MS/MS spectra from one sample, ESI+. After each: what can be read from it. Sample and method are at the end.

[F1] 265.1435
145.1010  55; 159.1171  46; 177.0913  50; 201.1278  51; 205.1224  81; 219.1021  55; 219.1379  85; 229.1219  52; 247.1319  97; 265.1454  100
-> Mass differences fit H2O to 247.1319, CH2O2 to 219.1379, C2H6O to 219.1021, C2H4O2 to 205.1224. Low-mass fragments fit 159.1171 C12H15+, 145.1010 C11H13+. No confident formula. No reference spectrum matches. RT = 0.5 min

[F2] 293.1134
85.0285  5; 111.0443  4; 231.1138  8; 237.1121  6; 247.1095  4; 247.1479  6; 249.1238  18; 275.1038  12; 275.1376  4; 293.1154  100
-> Mass differences fit H2O to 275.1038, CO2 to 249.1238. Low-mass fragments fit 111.0443 C6H7O2+, 85.0285 C4H5O2+. No confident formula. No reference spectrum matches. RT = 1.2 min

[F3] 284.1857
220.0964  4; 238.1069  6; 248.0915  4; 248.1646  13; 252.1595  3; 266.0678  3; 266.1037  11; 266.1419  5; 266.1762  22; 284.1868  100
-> Composition C15H26NO4+; not identified further. RT = 3.0 min

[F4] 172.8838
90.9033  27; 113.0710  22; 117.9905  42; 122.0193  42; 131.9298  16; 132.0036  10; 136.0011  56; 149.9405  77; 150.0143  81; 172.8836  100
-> No confident formula. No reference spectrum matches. RT = 0.7 min

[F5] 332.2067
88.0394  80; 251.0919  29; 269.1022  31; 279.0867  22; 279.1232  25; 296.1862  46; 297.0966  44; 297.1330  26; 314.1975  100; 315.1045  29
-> Tentative composition C16H30NO6+. RT = 3.7 min

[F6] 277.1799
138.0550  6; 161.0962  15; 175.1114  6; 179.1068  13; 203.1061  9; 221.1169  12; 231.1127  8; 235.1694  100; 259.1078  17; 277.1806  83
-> Ion C17H25O3+, likely [M+H]+ of C17H24O3; structure open. (p = 0.80). RT = 1.4 min.
Peak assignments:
  161.0962 C11H13O+
  175.1114 C12H15O+
  179.1068 C11H15O2+ loss of C6H10O
  203.1061 C13H15O2+ loss of C4H10O
  221.1169 C13H17O3+ loss of C4H8
  235.1694 C15H23O2+ loss of C2H2O
  277.1806 C17H25O3+ (precursor)

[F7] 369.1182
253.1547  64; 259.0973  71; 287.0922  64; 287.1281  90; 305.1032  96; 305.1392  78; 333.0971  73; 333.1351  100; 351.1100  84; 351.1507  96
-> Tentative composition C17H21O9+. May be an in-source fragment. (p = 0.64). RT = 3.8 min.
Peak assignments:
  259.0973 C15H15O4+
  287.0922 C16H15O5+ loss of CH6O4
  333.0971 C17H17O7+ loss of 2 H2O

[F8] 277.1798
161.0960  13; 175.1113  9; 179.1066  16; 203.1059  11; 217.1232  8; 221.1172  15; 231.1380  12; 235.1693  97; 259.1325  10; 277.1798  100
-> Ion C17H25O3+, likely [M+H]+ of C17H24O3; structure open. (p = 0.71). RT = 0.6 min.
Peak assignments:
  161.0960 C11H13O+
  175.1113 C12H15O+
  179.1066 C11H15O2+ loss of C6H10O
  203.1059 C13H15O2+ loss of C4H10O
  217.1232 C14H17O2+ loss of C3H8O
  221.1172 C13H17O3+ loss of C4H8
  231.1380 C15H19O2+ loss of C2H6O
  235.1693 C15H23O2+ loss of C2H2O
  277.1798 C17H25O3+ (precursor)

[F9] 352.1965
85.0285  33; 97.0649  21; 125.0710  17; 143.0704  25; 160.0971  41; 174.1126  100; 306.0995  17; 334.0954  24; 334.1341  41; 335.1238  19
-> Ion C15H30NO8+, likely [M+H]+ of C15H29NO8; structure open. (p = 0.86). RT = 2.4 min.
Peak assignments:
  85.0285 C4H5O2+
  97.0649 C6H9O+
  143.0704 C7H11O3+
  160.0971 C7H14NO3+
  174.1126 C8H16NO3+

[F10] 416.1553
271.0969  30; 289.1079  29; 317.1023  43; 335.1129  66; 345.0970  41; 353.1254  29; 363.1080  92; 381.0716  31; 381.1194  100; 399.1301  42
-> Ion C18H26NO10+, likely [M+NH4]+ of C18H22O10; structure open. (p = 0.95). RT = 2.7 min.
Peak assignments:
  271.0969 C16H15O4+
  289.1079 C16H17O5+
  317.1023 C17H17O6+ loss of CH9NO4
  335.1129 C17H19O7+ loss of CH7NO3
  345.0970 C18H17O7+ loss of H9NO3
  363.1080 C18H19O8+ loss of 2 H2O + NH3

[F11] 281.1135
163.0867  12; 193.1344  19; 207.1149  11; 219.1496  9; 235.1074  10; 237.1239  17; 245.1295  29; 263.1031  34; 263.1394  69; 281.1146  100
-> Tentative composition C13H17N2O5+. RT = 2.3 min

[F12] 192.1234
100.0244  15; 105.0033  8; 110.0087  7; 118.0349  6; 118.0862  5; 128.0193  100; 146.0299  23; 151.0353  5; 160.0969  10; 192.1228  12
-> Tentative composition C8H18NO4+. Much of the strong signal is not assigned to this ion. RT = 0.7 min

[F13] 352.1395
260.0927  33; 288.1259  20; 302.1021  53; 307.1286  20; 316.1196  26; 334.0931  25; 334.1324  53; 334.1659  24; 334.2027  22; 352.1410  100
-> Ion C17H22NO7+, likely [M+H]+ of C17H21NO7; structure open. RT = 3.2 min

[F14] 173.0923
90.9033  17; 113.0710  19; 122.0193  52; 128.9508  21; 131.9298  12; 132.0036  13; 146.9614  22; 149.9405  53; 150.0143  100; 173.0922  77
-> Mass differences fit C2H4O2 to 113.0710. Low-mass fragments fit 113.0710 C5H9N2O+. No confident formula. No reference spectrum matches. RT = 0.8 min

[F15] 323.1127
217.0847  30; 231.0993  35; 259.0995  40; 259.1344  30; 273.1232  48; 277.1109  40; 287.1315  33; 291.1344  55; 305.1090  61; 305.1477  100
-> No confident formula. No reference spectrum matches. RT = 3.8 min

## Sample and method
Source given for the study: environmental samples
Instrument: Q Exactive
Study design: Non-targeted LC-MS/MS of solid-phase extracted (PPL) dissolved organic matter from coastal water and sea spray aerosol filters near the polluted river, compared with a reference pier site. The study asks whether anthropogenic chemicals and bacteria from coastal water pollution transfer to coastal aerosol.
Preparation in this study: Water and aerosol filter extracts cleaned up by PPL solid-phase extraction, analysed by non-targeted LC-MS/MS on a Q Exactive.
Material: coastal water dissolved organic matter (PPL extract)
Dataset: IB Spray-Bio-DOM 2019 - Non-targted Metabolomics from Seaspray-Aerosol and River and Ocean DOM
